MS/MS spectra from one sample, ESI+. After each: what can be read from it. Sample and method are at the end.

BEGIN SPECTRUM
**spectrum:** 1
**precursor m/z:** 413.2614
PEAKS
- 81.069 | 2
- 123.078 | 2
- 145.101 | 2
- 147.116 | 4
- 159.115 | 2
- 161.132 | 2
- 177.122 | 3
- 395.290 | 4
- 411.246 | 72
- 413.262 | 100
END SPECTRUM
Ion formula probably C24H38NaO4+. Another ion of the same compound would help confirm this. Retention 5.7 min.

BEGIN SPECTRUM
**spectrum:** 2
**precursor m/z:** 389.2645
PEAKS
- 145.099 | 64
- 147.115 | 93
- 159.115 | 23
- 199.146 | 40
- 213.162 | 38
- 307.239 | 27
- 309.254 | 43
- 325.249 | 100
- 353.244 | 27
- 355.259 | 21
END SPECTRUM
Mass differences fit 2 H2O to 353.244, CH2O2 + H2O to 325.249. [M+H]+ of C24H36O4; best candidate, uncertain: 3,12-Diketocholanic acid, CC(CCC(=O)O)C1CCC2C3CCC4CC(=O)CCC4(C)C3CC(=O)C12C. Likely class: Steroids and steroid derivatives. A better scan would help confirm this. Estimated probability 0.60. Retention 5.8 min.
Possible structures for C24H36O4 [M+H]+ (probability): 3,12-Diketocholanic acid, CC(CCC(=O)O)C1CCC2C3CCC4CC(=O)CCC4(C)C3CC(=O)C12C (0.60) | 7,12-Dioxo-5beta-cholan-24-oic acid, CC(CCC(=O)O)C1CCC2C3C(=O)CC4CCCCC4(C)C3CC(=O)C12C (0.03) | none of these (0.37)

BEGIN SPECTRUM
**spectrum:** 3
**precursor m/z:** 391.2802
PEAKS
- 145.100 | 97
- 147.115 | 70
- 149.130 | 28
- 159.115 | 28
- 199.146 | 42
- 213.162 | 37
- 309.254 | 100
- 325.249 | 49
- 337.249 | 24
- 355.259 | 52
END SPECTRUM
Mass differences fit 2 H2O to 355.259, 3 H2O to 337.249. [M+H]+ of C24H38O4; probably 12-Ketolithocholic acid, CC(CCC(=O)O)C1CCC2C3CCC4CC(O)CCC4(C)C3CC(=O)C12C or a near isomer. Likely class: Steroids and steroid derivatives. A better scan would help confirm this. Estimated probability 0.84. Retention 5.8 min.
Possible structures for C24H38O4 [M+H]+ (probability): 12-Ketolithocholic acid, CC(CCC(=O)O)C1CCC2C3CCC4CC(O)CCC4(C)C3CC(=O)C12C (0.46) | 7beta-Hydroxy-12-oxo-5beta-cholan-24-oic Acid, CC(CCC(=O)O)C1CCC2C3C(O)CC4CCCCC4(C)C3CC(=O)C12C (0.04) | none of these (0.50)

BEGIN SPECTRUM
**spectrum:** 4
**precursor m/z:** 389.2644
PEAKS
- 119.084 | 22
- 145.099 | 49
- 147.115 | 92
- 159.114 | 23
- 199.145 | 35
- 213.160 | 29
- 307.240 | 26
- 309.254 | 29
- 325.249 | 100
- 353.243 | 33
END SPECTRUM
Mass differences fit 2 H2O to 353.243, CH2O2 + H2O to 325.249. Ion formula probably C24H37O4+. A better scan would help confirm this. Estimated probability 0.76. Retention 5.8 min.

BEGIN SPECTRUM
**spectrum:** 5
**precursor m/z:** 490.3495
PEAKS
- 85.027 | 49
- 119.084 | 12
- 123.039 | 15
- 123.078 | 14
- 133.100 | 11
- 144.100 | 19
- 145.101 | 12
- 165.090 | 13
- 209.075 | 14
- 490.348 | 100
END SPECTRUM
Ion formula probably C29H48NO5+. The call may need more than this one scan. Estimated probability 0.57. Retention 6.2 min.

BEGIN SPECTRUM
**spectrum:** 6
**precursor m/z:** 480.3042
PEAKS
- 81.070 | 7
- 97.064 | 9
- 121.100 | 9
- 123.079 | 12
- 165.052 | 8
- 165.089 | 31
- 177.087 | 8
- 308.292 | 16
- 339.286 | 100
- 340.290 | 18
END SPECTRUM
Mass differences fit C2H8NO4P to 339.286. Peaks explained: 339.286 C21H39O3+, 308.292 C20H38NO+, 123.079 C8H11O+, 121.100 C9H13+, 97.064 C6H9O+, 81.070 C6H9+. Tentatively the lipid LPE 18:1 (C23H46NO7P, [M+H]+). Estimated probability 0.66. Retention 6.5 min.

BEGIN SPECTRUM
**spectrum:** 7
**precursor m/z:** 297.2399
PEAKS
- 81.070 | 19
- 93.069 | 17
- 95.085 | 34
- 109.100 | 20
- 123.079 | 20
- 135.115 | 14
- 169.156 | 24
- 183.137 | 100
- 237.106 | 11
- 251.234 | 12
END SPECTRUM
Mass differences fit CH2O2 to 251.234. Main product ions: 183.137 C11H19O2+, 95.085 C7H11+. Ion C18H33O3+, likely [M+H]+ of C18H32O3; structure open. Estimated probability 0.77. Retention 6.9 min.

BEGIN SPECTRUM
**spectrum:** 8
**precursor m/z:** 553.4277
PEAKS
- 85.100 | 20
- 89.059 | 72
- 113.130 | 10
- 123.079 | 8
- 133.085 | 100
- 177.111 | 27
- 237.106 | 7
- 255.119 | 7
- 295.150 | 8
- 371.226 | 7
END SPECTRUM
Ion C29H61O9+, likely [M+H]+ of C29H60O9; structure open. Likely class: Organooxygen compounds. Estimated probability 0.90. Retention 7.1 min.
Possible structures for C29H60O9 [M+H]+ (probability): CCCCCCCCCCCCCOCCOCCOCCOCCOCCOCCOCCOCCO (0.22) | CC(C)CCCCCCCCCCOCCOCCOCCOCCOCCOCCOCCOCCO (0.03) | none of these (0.75)

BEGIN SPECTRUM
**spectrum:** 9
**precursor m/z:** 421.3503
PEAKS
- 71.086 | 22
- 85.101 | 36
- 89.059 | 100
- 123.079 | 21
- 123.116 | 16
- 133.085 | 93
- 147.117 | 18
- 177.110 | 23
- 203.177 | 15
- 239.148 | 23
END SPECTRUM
Peaks explained: 239.148 C10H23O6+, 147.117 C11H15+, 123.116 C9H15+, 123.079 C8H11O+, 85.101 C6H13+, 71.086 C5H11+. Ion C23H49O6+, likely [M+H]+ of C23H48O6; structure open. Estimated probability 0.71. Retention 7.2 min.
Possible structures for C23H48O6 [M+H]+ (probability): 2-[2-[2-[2-(2-tridecoxyethoxy)ethoxy]ethoxy]ethoxy]ethanol, CCCCCCCCCCCCCOCCOCCOCCOCCOCCO (0.39) | none of these (0.61)

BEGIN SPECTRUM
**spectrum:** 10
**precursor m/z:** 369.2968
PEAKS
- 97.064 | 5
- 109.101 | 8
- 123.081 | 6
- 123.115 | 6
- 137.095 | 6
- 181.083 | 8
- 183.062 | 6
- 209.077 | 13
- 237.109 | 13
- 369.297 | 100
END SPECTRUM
Formula: undetermined. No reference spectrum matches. Retention 7.4 min.

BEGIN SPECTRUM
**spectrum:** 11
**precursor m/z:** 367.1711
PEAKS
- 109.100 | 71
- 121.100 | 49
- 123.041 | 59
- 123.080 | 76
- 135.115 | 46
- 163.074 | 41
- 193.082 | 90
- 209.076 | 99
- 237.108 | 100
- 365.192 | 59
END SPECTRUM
Ion formula probably C19H27O7+. A better scan would help confirm this. Some main peaks are unassigned, so the spectrum may be mixed. Retention 7.5 min.

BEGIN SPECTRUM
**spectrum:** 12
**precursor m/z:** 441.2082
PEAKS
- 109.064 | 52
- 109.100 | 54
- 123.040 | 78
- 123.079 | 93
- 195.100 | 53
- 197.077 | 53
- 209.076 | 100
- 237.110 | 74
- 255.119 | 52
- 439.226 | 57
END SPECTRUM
Ion formula probably C22H33O9+. The call may need more than this one scan. Estimated probability 0.59. Retention 7.5 min.

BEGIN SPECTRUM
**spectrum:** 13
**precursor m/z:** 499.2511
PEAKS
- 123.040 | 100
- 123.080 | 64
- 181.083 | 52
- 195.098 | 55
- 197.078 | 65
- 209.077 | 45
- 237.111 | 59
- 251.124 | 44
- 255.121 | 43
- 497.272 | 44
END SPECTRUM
Candidate ion formulas, none certain: C23H40NaO10+ (95% of fragment height). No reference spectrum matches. Retention 7.8 min.

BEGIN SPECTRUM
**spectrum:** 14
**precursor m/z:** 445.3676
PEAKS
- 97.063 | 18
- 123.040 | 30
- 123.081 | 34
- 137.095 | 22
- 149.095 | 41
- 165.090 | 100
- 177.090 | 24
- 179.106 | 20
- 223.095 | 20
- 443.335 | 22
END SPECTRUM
Fragments: 165.090 C10H13O2+, 149.095 C10H13O+, 123.081 C8H11O+. Ion formula probably C29H49O3+. Estimated probability 0.80. Retention 8.1 min.

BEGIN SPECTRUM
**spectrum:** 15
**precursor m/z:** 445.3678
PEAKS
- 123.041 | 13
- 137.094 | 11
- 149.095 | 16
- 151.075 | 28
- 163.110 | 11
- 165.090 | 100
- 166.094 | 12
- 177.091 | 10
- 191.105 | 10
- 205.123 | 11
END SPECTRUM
Assigned ions: 165.090 C10H13O2+, 151.075 C9H11O2+. Ion formula probably C29H49O3+. Likely class: Prenol lipids. Estimated probability 0.87. Retention 8.2 min.

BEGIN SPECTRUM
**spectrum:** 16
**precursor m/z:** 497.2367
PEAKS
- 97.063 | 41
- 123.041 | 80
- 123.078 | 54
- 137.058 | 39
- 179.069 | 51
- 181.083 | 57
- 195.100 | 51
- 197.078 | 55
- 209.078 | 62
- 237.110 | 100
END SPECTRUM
Assigned ions: 197.078 C8H14NaO4+, 181.083 C8H14NaO3+, 123.078 C6H12NaO+, 123.041 C5H8NaO2+. Ion formula probably C23H38NaO10+. Estimated probability 0.67. Retention 8.2 min.

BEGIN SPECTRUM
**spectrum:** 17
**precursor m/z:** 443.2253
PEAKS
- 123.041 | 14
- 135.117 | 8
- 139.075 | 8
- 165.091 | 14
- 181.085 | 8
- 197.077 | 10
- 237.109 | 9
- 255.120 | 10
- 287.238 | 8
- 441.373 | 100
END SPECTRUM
Low-mass fragments fit 135.117 C10H15+. Formula: undetermined. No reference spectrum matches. Retention 8.8 min.

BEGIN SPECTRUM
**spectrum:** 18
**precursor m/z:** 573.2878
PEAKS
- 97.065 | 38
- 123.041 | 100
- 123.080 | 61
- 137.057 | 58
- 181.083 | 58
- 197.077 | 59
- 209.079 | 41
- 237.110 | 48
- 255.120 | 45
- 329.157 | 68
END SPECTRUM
Candidate ion formulas, none certain: C26H46NaO12+ (96% of fragment height). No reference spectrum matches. Retention 9.0 min.

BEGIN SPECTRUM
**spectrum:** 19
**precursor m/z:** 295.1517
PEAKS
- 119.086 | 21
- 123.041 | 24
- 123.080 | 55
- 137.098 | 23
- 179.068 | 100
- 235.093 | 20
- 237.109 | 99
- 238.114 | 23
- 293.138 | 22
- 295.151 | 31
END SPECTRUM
Ion formula probably C16H23O5+. The call may need more than this one scan. Estimated probability 0.64. Retention 9.1 min.

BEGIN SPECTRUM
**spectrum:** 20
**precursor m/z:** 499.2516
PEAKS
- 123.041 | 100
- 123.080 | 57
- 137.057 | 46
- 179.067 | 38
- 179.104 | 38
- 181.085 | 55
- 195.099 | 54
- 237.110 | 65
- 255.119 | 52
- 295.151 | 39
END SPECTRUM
Candidate ion formulas, none certain: C23H40NaO10+ (96% of fragment height). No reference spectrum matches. Retention 9.3 min.

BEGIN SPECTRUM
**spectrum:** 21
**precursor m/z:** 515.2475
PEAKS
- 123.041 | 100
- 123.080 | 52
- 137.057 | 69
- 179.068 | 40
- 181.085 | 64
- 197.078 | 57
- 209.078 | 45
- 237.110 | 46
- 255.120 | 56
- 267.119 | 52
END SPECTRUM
Formula: undetermined. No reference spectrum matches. Retention 9.4 min.

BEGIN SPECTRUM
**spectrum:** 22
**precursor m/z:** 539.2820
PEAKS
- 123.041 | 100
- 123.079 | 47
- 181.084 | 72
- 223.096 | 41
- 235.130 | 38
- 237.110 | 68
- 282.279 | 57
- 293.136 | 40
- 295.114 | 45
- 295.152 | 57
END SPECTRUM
Ion formula probably C26H44NaO10+. The call may need more than this one scan. Estimated probability 0.65. Retention 9.5 min.

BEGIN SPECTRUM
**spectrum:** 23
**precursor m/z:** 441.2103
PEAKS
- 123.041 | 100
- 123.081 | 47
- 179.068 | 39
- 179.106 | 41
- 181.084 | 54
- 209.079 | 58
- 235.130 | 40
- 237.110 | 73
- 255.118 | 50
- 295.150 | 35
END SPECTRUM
Mass differences fit C6H10O4 to 295.150. Ion C20H34NaO9+, likely [M+Na]+ of C20H34O9; structure open. A better scan would help confirm this. Estimated probability 0.81. Retention 9.6 min.

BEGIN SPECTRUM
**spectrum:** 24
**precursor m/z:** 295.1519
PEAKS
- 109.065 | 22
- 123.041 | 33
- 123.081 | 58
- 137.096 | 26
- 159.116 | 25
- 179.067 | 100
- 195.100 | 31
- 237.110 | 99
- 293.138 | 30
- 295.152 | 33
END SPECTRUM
Ion formula probably C16H23O5+. The call may need more than this one scan. Estimated probability 0.63. Retention 9.6 min.

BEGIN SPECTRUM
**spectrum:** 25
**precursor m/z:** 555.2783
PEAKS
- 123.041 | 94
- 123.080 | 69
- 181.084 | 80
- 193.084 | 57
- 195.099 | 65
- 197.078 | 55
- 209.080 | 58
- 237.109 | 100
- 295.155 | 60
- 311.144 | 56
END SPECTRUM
Candidate ion formulas, none certain: C26H44NaO11+ (100% of fragment height). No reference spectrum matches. Retention 9.8 min.

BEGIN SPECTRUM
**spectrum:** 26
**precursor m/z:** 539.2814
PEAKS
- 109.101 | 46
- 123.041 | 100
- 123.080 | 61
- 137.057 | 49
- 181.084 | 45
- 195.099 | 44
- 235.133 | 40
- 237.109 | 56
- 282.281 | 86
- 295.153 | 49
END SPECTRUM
Low-mass fragments fit 109.101 C8H13+. Formula: undetermined. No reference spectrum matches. Retention 9.8 min.

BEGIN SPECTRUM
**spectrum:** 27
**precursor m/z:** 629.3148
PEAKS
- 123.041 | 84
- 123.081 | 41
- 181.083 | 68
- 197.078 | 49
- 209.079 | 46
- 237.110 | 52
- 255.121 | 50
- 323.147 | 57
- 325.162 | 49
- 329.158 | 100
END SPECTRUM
Candidate ion formulas, none certain: C29H50NaO13+ (100% of fragment height). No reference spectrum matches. Retention 9.8 min.

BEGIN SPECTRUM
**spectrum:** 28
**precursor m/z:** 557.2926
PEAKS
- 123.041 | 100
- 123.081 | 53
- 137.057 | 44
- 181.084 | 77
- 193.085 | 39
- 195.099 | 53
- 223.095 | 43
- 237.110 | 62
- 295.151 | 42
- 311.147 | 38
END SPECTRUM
Candidate ion formulas, none certain: C26H46NaO11+ (100% of fragment height). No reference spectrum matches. Retention 9.9 min.

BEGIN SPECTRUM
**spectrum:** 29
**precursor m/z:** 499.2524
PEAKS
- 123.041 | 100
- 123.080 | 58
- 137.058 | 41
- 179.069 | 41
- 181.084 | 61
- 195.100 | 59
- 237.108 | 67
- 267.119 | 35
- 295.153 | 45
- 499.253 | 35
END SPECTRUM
Formula: undetermined. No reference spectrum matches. Retention 9.9 min.

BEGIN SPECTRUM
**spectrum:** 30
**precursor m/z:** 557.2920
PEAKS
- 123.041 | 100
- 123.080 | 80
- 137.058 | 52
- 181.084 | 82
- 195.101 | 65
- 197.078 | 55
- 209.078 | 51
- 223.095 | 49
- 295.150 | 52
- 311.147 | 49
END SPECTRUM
Candidate ion formulas, none certain: C26H46NaO11+ (100% of fragment height). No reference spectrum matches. Retention 9.9 min.

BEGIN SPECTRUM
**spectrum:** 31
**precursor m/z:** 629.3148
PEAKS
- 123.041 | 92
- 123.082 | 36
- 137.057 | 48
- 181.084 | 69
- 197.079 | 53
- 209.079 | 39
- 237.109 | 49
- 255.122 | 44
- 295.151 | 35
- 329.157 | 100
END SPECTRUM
Low-mass fragments fit 123.082 C8H11O+. Candidate ion formulas, none certain: C29H50NaO13+ (96% of fragment height). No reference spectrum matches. Retention 9.9 min.

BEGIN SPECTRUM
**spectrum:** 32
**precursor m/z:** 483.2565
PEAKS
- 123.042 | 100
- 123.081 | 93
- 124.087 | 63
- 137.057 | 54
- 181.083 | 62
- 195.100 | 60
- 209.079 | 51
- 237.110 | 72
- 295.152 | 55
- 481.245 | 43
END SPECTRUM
Formula: undetermined. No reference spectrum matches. Retention 10.0 min.

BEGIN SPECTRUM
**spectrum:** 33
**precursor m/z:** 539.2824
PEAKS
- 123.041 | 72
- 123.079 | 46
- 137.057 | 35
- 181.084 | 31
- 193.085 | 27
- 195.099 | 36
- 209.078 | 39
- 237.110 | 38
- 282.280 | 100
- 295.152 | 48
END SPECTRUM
Ion formula probably C26H44NaO10+. The call may need more than this one scan. Estimated probability 0.54. Retention 10.0 min.

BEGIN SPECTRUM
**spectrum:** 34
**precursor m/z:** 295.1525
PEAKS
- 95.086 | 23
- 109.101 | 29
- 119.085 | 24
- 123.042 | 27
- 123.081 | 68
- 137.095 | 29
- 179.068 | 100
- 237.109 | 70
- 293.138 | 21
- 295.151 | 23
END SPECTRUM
Ion formula probably C16H23O5+. The call may need more than this one scan. Estimated probability 0.54. Retention 10.2 min.

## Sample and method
Organism or sample type: Homo sapiens
MS platform: maXis
Material: feces (swab extract)
Method: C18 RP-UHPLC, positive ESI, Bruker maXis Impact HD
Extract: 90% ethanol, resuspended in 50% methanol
Study: feeding study
Keywords: human, fecal, swab wash test
Repository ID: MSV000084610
